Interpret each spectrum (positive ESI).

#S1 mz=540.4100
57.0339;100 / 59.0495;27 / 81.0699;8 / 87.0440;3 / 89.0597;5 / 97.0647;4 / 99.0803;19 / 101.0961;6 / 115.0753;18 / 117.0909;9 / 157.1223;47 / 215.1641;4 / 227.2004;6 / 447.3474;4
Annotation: C27H58NO9+; most likely C27H54O9 as [M+NH4]+. No structure assigned. Observed at 349 s.
Peak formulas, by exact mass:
57.0339 C3H5O+
59.0495 C3H7O+
81.0699 C6H9+
89.0597 C4H9O2+
99.0803 C6H11O+
101.0961 C6H13O+
115.0753 C6H11O2+
117.0909 C6H13O2+
157.1223 C9H17O2+
215.1641 C12H23O3+
227.2004 C14H27O2+
Ranked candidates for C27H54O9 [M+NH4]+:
C=CCOCC(C)OCC(C)OCC(C)OCC(C)OCC(C)OCC(C)OCC(C)OCC(C)O (in silico) 0.19
C=CCOC(C)COC(C)COC(C)COC(C)COC(C)COC(C)COC(C)COC(C)CO (in silico) 0.03
something else 0.78

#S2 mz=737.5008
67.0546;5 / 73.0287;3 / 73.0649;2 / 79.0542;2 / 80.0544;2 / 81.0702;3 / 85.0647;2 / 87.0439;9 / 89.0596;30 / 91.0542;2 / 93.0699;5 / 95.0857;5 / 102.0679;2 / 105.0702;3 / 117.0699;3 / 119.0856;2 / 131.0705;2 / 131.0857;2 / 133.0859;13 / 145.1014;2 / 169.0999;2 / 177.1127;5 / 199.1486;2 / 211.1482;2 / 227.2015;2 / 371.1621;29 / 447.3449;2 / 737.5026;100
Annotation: Likely PPG (12), CC(O)COC(C)COC(C)COC(C)COC(C)COC(C)COC(C)COC(C)COC(C)COC(C)COC(C)COC(C)CO (C36H74O13, [M+Na]+). Likely class: Organooxygen compounds. Another ion of the same compound would help confirm this. Observed at 346 s.
Peak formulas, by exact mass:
67.0546 C5H7+
73.0287 C3H5O2+
73.0649 C4H9O+
79.0542 C6H7+
81.0702 C6H9+
85.0647 C5H9O+
87.0439 C4H7O2+
89.0596 C4H9O2+ (piece *COC(C)CO)
91.0542 C7H7+
93.0699 C7H9+
95.0857 C7H11+
105.0702 C8H9+
117.0699 C9H9+
119.0856 C9H11+
131.0705 C6H11O3+
131.0857 C10H11+
145.1014 C11H13+
177.1127 C8H17O4+
199.1486 C15H19+
211.1482 C16H19+
737.5026 C36H74NaO13+ precursor

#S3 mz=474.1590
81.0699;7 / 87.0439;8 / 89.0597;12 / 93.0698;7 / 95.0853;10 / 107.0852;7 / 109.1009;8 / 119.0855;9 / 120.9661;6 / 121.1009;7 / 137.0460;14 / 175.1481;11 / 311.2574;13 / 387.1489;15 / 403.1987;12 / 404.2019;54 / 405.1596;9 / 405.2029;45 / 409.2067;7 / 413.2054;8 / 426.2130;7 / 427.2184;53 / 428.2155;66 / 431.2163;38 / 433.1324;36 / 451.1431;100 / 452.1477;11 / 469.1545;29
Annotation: Low-mass fragments fit 121.1009 C9H13+, 119.0855 C9H11+, 109.1009 C8H13+, 107.0852 C8H11+, 95.0853 C7H11+, 93.0698 C7H9+, 89.0597 C4H9O2+, 87.0439 C4H7O2+, 81.0699 C6H9+. No confident formula. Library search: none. Observed at 344 s.

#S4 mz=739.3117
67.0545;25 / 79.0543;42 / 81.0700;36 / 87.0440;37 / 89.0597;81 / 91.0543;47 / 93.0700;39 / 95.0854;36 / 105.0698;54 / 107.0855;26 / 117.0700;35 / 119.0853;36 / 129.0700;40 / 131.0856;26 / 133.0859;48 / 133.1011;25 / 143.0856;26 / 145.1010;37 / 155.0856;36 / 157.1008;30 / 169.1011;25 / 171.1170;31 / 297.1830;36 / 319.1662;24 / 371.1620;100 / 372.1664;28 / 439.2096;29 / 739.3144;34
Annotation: Low-mass fragments fit 171.1170 C13H15+, 169.1011 C13H13+, 157.1008 C12H13+, 155.0856 C12H11+, 145.1010 C11H13+, 143.0856 C11H11+, 131.0856 C10H11+, 129.0700 C10H9+, 119.0853 C9H11+, 117.0700 C9H9+, 107.0855 C8H11+, 105.0698 C8H9+, 95.0854 C7H11+, 93.0700 C7H9+, 91.0543 C7H7+, 89.0597 C4H9O2+, 87.0440 C4H7O2+, 81.0700 C6H9+, 79.0543 C6H7+, 67.0545 C5H7+. Possible markers: 91.0543 (benzyl or tropylium), 89.0597 (polyethylene glycol unit). No confident formula. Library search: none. Observed at 347 s.

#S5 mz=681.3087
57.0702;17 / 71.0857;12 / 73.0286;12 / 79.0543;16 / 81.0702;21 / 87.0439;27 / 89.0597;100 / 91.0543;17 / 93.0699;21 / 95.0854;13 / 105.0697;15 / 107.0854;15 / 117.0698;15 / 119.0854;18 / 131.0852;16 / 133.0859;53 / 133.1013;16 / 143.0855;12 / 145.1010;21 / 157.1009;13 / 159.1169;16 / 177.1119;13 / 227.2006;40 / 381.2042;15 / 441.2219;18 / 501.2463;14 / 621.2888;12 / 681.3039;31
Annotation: Precursor loses C2H4O2 to 621.2888, C6H12O6 to 501.2463. Low-mass fragments fit 159.1169 C12H15+, 157.1009 C12H13+, 145.1010 C11H13+, 143.0855 C11H11+, 131.0852 C10H11+, 119.0854 C9H11+, 117.0698 C9H9+, 107.0854 C8H11+, 105.0697 C8H9+, 95.0854 C7H11+, 93.0699 C7H9+, 91.0543 C7H7+, 89.0597 C4H9O2+, 87.0439 C4H7O2+, 81.0702 C6H9+, 79.0543 C6H7+, 73.0286 C3H5O2+, 71.0857 C5H11+, 57.0702 C4H9+. Possible markers: 91.0543 (benzyl or tropylium), 89.0597 (polyethylene glycol unit). Formula candidates: C34H49O14+, score 0.15; C32H50NaO14+, score 0.14. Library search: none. Observed at 350 s.

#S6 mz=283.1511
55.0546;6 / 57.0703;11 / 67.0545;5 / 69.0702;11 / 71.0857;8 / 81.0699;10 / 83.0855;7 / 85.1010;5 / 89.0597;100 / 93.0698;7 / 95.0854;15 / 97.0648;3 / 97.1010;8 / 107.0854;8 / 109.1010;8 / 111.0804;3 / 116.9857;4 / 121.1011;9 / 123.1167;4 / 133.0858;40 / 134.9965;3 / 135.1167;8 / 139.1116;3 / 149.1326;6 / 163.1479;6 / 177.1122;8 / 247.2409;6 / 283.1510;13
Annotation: Tentative composition C13H24NaO5+. This scan alone may not settle the call. Observed at 348 s.
Peak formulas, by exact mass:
55.0546 C4H7+
57.0703 C4H9+
67.0545 C5H7+
69.0702 C5H9+
71.0857 C5H11+
81.0699 C6H9+
83.0855 C6H11+
85.1010 C6H13+ (loss of C7H11NaO5)
89.0597 C4H9O2+ (loss of C9H15NaO3)
93.0698 C7H9+ (loss of C6H15NaO5)
95.0854 C7H11+ (loss of C6H13NaO5)
97.1010 C7H13+ (loss of C6H11NaO5)
107.0854 C8H11+ (loss of C5H13NaO5)
109.1010 C8H13+ (loss of C5H11NaO5)
121.1011 C9H13+ (loss of C4H11NaO5)
135.1167 C10H15+ (loss of C3H9NaO5)
149.1326 C11H17+ (loss of C2H7NaO5)
163.1479 C12H19+ (loss of CH5NaO5)
177.1122 C8H17O4+ (loss of C5H7NaO)
283.1510 C13H24NaO5+ precursor

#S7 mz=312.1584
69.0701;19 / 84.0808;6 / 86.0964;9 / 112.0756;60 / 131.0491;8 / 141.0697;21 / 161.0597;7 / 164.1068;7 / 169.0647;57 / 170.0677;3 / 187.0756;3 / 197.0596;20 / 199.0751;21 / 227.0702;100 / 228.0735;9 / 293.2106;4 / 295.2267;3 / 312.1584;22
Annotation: Likely Piperettine, O=C(C=CC=CC=Cc1ccc2c(c1)OCO2)N1CCCCC1 (C19H21NO3, [M+H]+). Likely class: Benzodioxoles. Observed at 347 s.
Peak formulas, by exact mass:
69.0701 C5H9+
84.0808 C5H10N+ tetrahydropyridinium (piperidine type)
86.0964 C5H12N+ (piece *N1CCCCC1)
112.0756 C6H10NO+ (piece *C(=O)N1CCCCC1)
131.0491 C9H7O+ (loss of C10H15NO2)
141.0697 C11H9+ (loss of C8H13NO3)
161.0597 C10H9O2+ (loss of C9H13NO)
164.1068 C10H14NO+ (piece *C=CC=CC(=O)N1CCCCC1)
169.0647 C12H9O+ (loss of C7H13NO2)
197.0596 C13H9O2+ (loss of C6H13NO)
199.0751 C13H11O2+ (piece *C=CC=CC=Cc1ccc2c(c1)OCO2)
227.0702 C14H11O3+ (piece *C(=O)C=CC=CC=Cc1ccc2c(c1)OCO2)
312.1584 C19H22NO3+ precursor
Ranked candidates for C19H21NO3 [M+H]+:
Piperettine, O=C(C=CC=CC=Cc1ccc2c(c1)OCO2)N1CCCCC1 0.72
something else 0.28

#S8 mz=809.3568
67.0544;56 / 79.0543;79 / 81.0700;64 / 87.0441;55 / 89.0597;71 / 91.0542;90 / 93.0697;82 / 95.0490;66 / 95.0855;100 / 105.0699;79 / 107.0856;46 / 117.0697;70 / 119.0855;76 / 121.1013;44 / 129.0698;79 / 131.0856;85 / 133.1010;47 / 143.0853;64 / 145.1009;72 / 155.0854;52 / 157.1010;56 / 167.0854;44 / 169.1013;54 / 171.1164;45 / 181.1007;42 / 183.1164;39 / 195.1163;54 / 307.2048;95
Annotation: Low-mass fragments fit 171.1164 C13H15+, 169.1013 C13H13+, 157.1010 C12H13+, 155.0854 C12H11+, 145.1009 C11H13+, 143.0853 C11H11+, 131.0856 C10H11+, 129.0698 C10H9+, 121.1013 C9H13+, 119.0855 C9H11+, 117.0697 C9H9+, 107.0856 C8H11+, 105.0699 C8H9+, 95.0855 C7H11+, 95.0490 C6H7O+, 93.0697 C7H9+, 91.0542 C7H7+, 89.0597 C4H9O2+, 87.0441 C4H7O2+, 81.0700 C6H9+, 79.0543 C6H7+, 67.0544 C5H7+. Possible markers: 91.0542 (benzyl or tropylium), 89.0597 (polyethylene glycol unit). No confident formula. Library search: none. Observed at 348 s.

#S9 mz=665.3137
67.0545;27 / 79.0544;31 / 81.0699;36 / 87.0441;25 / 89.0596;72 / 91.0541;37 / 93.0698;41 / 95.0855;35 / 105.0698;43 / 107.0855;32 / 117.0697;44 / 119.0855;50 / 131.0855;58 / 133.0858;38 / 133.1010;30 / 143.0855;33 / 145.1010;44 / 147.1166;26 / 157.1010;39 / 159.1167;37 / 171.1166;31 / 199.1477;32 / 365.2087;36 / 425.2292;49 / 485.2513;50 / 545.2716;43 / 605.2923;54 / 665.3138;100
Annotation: C32H50NaO13+; most likely C32H50O13 as [M+Na]+. No structure assigned. Another ion of the same compound would help confirm this. Observed at 350 s.
Peak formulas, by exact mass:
67.0545 C5H7+
79.0544 C6H7+
81.0699 C6H9+
87.0441 C4H7O2+
89.0596 C4H9O2+
91.0541 C7H7+
93.0698 C7H9+
95.0855 C7H11+
105.0698 C8H9+
107.0855 C8H11+
117.0697 C9H9+
119.0855 C9H11+
131.0855 C10H11+
143.0855 C11H11+
145.1010 C11H13+
147.1166 C11H15+
157.1010 C12H13+
159.1167 C12H15+
171.1166 C13H15+
199.1477 C15H19+
365.2087 C22H30NaO3+
425.2292 C24H34NaO5+
485.2513 C26H38NaO7+ (loss of C6H12O6)
605.2923 C30H46NaO11+ (loss of C2H4O2)
665.3138 C32H50NaO13+ precursor

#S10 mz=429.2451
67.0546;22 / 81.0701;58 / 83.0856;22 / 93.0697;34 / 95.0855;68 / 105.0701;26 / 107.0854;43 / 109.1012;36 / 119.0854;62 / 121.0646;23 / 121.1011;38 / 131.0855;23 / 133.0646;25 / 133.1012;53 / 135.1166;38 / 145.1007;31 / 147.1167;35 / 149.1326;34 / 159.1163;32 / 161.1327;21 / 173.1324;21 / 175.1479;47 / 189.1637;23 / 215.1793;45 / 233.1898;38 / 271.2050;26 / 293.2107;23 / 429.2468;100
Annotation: C20H38NaO8+; most likely C20H38O8 as [M+Na]+. No structure assigned. This scan alone may not settle the call. Observed at 349 s.
Peak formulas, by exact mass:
67.0546 C5H7+
81.0701 C6H9+
83.0856 C6H11+
93.0697 C7H9+
95.0855 C7H11+
105.0701 C8H9+
107.0854 C8H11+
109.1012 C8H13+
119.0854 C9H11+
121.0646 C8H9O+
121.1011 C9H13+
131.0855 C10H11+
133.0646 C9H9O+
135.1166 C10H15+
145.1007 C11H13+
147.1167 C11H15+
149.1326 C11H17+
159.1163 C12H15+
161.1327 C12H17+
173.1324 C13H17+
175.1479 C13H19+
189.1637 C14H21+
215.1793 C16H23+
233.1898 C16H25O+ (loss of C4H13NaO7)
271.2050 C19H27O+ (loss of CH11NaO7)
293.2107 C18H29O3+ (loss of C2H9NaO5)
429.2468 C20H38NaO8+ precursor
Ranked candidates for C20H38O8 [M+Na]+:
CCCCCCCCCC(=O)OCCOCCOCCOCCOCC(=O)O 0.45
something else 0.55

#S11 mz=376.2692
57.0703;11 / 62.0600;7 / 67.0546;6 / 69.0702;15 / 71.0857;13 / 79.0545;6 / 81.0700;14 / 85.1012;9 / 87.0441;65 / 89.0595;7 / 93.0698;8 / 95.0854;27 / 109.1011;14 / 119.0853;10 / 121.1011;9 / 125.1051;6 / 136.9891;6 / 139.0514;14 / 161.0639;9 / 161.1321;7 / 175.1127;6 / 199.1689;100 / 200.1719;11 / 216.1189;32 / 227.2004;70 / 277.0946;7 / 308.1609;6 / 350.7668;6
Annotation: Tentative composition C19H38NO6+. Observed at 352 s.
Peak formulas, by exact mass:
57.0703 C4H9+
62.0600 C2H8NO+
67.0546 C5H7+
69.0702 C5H9+
71.0857 C5H11+
79.0545 C6H7+
81.0700 C6H9+
85.1012 C6H13+
87.0441 C4H7O2+
89.0595 C4H9O2+
93.0698 C7H9+
95.0854 C7H11+
109.1011 C8H13+
119.0853 C9H11+
121.1011 C9H13+
161.1321 C12H17+
199.1689 C12H23O2+ (loss of C7H15NO4)
227.2004 C14H27O2+ (loss of C5H11NO4)

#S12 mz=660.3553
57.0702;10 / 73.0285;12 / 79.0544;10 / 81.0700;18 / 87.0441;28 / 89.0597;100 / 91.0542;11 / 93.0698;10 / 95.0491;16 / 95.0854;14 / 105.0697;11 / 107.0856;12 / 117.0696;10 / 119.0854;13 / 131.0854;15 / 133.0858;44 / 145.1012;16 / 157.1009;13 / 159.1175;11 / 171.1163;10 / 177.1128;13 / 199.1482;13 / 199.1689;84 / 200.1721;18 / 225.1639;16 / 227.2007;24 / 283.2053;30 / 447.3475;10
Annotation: C32H54NO13+; most likely C32H50O13 as [M+NH4]+. No structure assigned. Observed at 352 s.
Peak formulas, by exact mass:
57.0702 C4H9+
73.0285 C3H5O2+
79.0544 C6H7+
81.0700 C6H9+
87.0441 C4H7O2+
89.0597 C4H9O2+
91.0542 C7H7+
93.0698 C7H9+
95.0491 C6H7O+
95.0854 C7H11+
105.0697 C8H9+
107.0856 C8H11+
117.0696 C9H9+
119.0854 C9H11+
131.0854 C10H11+
145.1012 C11H13+
157.1009 C12H13+
159.1175 C12H15+
171.1163 C13H15+
177.1128 C8H17O4+
199.1482 C15H19+
199.1689 C12H23O2+
225.1639 C17H21+
227.2007 C14H27O2+
283.2053 C20H27O+
447.3475 C28H47O4+

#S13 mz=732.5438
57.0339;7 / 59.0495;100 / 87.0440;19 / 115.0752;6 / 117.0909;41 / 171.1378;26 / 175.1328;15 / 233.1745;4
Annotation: Likely PPG (12), CC(O)COC(C)COC(C)COC(C)COC(C)COC(C)COC(C)COC(C)COC(C)COC(C)COC(C)COC(C)CO (C36H74O13, [M+NH4]+). Likely class: Organooxygen compounds. Observed at 344 s.
Peak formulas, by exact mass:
57.0339 C3H5O+
59.0495 C3H7O+
87.0440 C4H7O2+
115.0752 C6H11O2+
117.0909 C6H13O2+
171.1378 C10H19O2+
175.1328 C9H19O3+
233.1745 C12H25O4+
Ranked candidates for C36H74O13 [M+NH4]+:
PPG (12), CC(O)COC(C)COC(C)COC(C)COC(C)COC(C)COC(C)COC(C)COC(C)COC(C)COC(C)COC(C)CO 0.86
something else 0.14

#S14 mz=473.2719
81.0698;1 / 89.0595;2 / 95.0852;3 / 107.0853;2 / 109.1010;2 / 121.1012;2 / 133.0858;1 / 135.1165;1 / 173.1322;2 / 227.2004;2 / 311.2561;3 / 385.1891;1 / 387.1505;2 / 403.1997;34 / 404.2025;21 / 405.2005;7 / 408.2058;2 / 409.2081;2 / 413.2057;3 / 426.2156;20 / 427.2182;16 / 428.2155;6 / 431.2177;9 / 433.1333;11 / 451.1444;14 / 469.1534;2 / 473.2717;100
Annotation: The ion is C22H42NaO9+. This scan alone may not settle the call. Observed at 346 s.

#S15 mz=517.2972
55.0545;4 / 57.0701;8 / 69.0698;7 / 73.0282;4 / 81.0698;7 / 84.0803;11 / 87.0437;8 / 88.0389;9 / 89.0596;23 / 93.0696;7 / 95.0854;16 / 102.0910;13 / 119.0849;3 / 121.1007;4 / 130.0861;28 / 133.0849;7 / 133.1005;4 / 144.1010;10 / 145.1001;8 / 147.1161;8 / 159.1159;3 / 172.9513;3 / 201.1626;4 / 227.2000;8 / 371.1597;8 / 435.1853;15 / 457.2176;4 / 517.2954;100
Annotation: Low-mass fragments fit 147.1161 C11H15+, 130.0861 C6H12NO2+, 121.1007 C9H13+, 119.0849 C9H11+, 102.0910 C5H12NO+, 95.0854 C7H11+, 93.0696 C7H9+, 89.0596 C4H9O2+, 88.0389 C3H6NO2+, 87.0437 C4H7O2+, 84.0803 C5H10N+, 81.0698 C6H9+, 73.0282 C3H5O2+, 69.0698 C5H9+, 57.0701 C4H9+, 55.0545 C4H7+. Possible markers: 89.0596 (polyethylene glycol unit), 84.0803 (lysine or pipecolate immonium). No confident formula. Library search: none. Observed at 347 s.

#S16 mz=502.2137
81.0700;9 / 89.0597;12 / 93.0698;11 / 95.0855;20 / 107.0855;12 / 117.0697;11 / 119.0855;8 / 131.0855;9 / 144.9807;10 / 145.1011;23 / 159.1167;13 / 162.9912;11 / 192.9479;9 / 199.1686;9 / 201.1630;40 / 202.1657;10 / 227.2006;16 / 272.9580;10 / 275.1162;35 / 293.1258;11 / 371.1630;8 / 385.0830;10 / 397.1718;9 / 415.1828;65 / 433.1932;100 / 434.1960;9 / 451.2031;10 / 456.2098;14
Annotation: Precursor loses CH2O2 to 456.2098. Low-mass fragments fit 159.1167 C12H15+, 145.1011 C11H13+, 131.0855 C10H11+, 119.0855 C9H11+, 117.0697 C9H9+, 107.0855 C8H11+, 95.0855 C7H11+, 93.0698 C7H9+, 89.0597 C4H9O2+, 81.0700 C6H9+. No confident formula. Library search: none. Observed at 351 s.

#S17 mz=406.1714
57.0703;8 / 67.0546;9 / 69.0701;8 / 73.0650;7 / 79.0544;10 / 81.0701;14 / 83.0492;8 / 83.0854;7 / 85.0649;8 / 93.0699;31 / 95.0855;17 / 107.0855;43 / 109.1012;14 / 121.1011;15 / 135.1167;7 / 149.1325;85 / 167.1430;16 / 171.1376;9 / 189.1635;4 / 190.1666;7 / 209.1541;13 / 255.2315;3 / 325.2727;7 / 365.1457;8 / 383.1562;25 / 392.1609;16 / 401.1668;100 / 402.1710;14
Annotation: Low-mass fragments fit 171.1376 C10H19O2+, 167.1430 C11H19O+, 149.1325 C11H17+, 135.1167 C10H15+, 121.1011 C9H13+, 109.1012 C8H13+, 107.0855 C8H11+, 95.0855 C7H11+, 93.0699 C7H9+, 85.0649 C5H9O+, 83.0854 C6H11+, 83.0492 C5H7O+, 81.0701 C6H9+, 79.0544 C6H7+, 73.0650 C4H9O+, 69.0701 C5H9+, 67.0546 C5H7+, 57.0703 C4H9+. No confident formula. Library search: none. Observed at 348 s.

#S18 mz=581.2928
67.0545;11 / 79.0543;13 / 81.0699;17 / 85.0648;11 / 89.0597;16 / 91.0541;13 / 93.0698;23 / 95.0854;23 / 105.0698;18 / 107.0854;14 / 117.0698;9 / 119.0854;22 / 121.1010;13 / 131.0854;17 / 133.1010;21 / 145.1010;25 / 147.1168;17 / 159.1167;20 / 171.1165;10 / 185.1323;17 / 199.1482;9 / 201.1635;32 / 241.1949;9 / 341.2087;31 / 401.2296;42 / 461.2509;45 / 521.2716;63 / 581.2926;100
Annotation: Tentative composition C28H46NaO11+. Another ion of the same compound would help confirm this. Observed at 347 s.
Peak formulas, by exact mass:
67.0545 C5H7+
79.0543 C6H7+
81.0699 C6H9+
85.0648 C5H9O+
89.0597 C4H9O2+
91.0541 C7H7+
93.0698 C7H9+
95.0854 C7H11+
105.0698 C8H9+
107.0854 C8H11+
117.0698 C9H9+
119.0854 C9H11+
121.1010 C9H13+
131.0854 C10H11+
145.1010 C11H13+
147.1168 C11H15+
159.1167 C12H15+
171.1165 C13H15+
185.1323 C14H17+
199.1482 C15H19+
201.1635 C15H21+
241.1949 C18H25+
341.2087 C20H30NaO3+
401.2296 C22H34NaO5+ (loss of C6H12O6)
521.2716 C26H42NaO9+ (loss of C2H4O2)
581.2926 C28H46NaO11+ precursor

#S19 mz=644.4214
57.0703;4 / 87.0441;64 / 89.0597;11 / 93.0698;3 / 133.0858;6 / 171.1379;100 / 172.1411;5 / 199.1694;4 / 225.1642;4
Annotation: C30H62NO13+; most likely C30H58O13 as [M+NH4]+. No structure assigned. Likely class: Fatty Acyls. Observed at 345 s.
Peak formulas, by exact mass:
57.0703 C4H9+
87.0441 C4H7O2+
89.0597 C4H9O2+
171.1379 C10H19O2+
199.1694 C12H23O2+
225.1642 C17H21+
Ranked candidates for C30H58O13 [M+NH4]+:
CCCCCCCC(=O)OCCOCCOCCOCCOCCOCCOCCOCCOCCOCCOC(C)=O 0.21
CCCCC(CC)C(=O)OCCOCCOCCOCCOCCOCCOCCOCCOCCOCCOC(C)=O 0.06
CCCCCCCC(=O)OCCOCCOCCOCCOCCOCCOCCOCCOCCOCCC(=O)OC 0.04
something else 0.69

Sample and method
Sample origin: Homo sapiens
Acquired on: Q Exactive
Study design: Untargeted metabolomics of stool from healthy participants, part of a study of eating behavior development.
Material: stool
Extract: ethanol-water (9:1)
Clinical group: healthy
Method: C18 RP-UHPLC, Q Exactive, positive mode
Dataset: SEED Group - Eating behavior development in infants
Keywords: Metabolomics
